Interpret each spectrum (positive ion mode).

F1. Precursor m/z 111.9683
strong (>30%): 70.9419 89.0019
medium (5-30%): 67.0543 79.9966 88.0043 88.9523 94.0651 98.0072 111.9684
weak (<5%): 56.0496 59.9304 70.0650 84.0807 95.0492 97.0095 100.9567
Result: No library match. No confident formula. Retention time: 6.6 min.

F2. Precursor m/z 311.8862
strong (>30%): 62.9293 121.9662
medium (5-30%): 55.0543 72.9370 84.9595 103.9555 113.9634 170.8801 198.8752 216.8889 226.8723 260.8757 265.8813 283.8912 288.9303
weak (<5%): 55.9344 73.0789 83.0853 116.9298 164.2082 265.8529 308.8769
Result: Reads as inorganic or metal-containing ion. Retention time: 6.7 min.

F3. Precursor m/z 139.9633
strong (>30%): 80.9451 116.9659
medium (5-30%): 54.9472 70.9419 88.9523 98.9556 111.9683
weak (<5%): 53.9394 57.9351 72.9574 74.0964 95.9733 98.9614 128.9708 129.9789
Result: Reads as inorganic or metal-containing ion. Retention time: 6.9 min.

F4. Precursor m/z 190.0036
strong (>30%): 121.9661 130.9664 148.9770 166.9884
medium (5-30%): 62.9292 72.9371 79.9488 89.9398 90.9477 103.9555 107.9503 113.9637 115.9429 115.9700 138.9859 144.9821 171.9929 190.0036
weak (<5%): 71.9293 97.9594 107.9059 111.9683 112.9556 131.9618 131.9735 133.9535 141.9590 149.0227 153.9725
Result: Reads as inorganic or metal-containing ion. Retention time: 6.4 min.

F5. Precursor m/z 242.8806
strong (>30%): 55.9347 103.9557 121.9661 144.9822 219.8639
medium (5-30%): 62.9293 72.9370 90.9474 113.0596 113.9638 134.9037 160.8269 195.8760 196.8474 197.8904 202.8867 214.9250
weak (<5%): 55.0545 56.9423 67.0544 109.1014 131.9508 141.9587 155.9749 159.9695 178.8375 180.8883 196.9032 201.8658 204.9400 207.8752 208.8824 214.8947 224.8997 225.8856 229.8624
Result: Reads as inorganic or metal-containing ion. Retention time: 6.6 min.

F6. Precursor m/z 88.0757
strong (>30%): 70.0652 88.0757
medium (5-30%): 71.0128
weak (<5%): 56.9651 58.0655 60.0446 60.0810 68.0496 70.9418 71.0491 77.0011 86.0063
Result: Best ion formula, uncertain: C4H10NO+. May be an in-source fragment. Retention time: 7.0 min.
Peaks: 60.0446 C2H6NO+ (loss of C2H4); 70.0652 C4H8N+ (loss of H2O); 88.0757 precursor

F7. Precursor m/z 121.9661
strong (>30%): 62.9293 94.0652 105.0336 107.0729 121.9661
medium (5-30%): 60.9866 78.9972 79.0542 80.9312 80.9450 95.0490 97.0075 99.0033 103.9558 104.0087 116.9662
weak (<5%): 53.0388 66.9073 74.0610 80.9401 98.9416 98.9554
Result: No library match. No confident formula. Losses from the precursor: H2O to 103.9558. Retention time: 7.0 min.

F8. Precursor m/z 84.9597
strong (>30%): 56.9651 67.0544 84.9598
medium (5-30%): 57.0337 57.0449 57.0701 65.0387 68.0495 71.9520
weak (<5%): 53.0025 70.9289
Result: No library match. No confident formula. Losses from the precursor: CO to 56.9651. Retention time: 7.0 min.

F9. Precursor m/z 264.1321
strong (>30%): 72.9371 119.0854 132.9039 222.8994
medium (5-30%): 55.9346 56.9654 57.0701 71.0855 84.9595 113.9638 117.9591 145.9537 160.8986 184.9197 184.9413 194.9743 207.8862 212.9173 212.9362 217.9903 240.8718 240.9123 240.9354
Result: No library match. No confident formula. Retention time: 6.9 min.

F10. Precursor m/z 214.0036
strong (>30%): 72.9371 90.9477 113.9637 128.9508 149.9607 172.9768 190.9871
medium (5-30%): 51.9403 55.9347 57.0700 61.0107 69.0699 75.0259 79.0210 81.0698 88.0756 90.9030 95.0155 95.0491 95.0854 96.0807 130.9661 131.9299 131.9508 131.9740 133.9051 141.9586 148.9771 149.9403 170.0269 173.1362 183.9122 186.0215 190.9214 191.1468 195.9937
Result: Reads as inorganic or metal-containing ion. Retention time: 6.8 min.

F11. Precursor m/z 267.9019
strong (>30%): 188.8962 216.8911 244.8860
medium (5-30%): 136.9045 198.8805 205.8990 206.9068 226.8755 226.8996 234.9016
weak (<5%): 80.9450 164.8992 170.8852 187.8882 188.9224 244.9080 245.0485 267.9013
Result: Reads as inorganic or metal-containing ion. Retention time: 7.0 min.

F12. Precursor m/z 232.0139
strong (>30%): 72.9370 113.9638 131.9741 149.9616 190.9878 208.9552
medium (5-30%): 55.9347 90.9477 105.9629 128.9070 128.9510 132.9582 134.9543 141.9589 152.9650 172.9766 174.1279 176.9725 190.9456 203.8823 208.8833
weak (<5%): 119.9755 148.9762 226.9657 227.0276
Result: Reads as inorganic or metal-containing ion. Retention time: 6.4 min.

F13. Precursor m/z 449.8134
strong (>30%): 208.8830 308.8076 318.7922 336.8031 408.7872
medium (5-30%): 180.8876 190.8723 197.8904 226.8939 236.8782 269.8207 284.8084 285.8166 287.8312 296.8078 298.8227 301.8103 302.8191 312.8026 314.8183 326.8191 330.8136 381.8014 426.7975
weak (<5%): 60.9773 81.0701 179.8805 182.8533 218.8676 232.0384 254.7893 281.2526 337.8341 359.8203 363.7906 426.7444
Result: Reads as inorganic or metal-containing ion. Retention time: 6.4 min.

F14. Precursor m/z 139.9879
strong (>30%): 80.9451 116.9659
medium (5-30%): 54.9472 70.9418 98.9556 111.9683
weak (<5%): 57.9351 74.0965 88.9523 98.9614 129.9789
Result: Reads as inorganic or metal-containing ion. Retention time: 6.8 min.

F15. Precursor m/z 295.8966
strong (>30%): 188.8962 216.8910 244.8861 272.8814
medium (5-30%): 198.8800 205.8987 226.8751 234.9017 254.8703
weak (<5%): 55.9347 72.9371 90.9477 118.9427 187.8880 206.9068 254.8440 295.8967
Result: Reads as inorganic or metal-containing ion. Retention time: 6.8 min.

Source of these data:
Mass spectrometer: Q Exactive
Study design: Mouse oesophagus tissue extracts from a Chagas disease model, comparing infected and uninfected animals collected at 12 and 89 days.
Sample metadata: run type: blank; method: Q Exactive, positive mode, ddMS2
Data set: Mice GIMap Oesophagus Positive
